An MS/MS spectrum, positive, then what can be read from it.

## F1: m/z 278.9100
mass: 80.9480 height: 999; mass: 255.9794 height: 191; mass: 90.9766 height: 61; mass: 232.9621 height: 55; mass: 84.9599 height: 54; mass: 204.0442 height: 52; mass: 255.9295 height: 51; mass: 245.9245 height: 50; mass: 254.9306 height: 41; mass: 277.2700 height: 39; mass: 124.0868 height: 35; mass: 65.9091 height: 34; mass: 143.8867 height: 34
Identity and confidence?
Reads as inorganic or metal-containing ion. Confidence 0.65. RT 18 s.

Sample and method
Instrument: Q Exactive
Preparation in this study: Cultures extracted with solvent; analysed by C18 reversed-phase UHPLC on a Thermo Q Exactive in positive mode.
Method: C18 RP-UHPLC positive, Q Exactive
Run type: standard
Study: cheese cultures - Jan 2018
Tags: cheese, bacteria, fungi, untargeted
Accession: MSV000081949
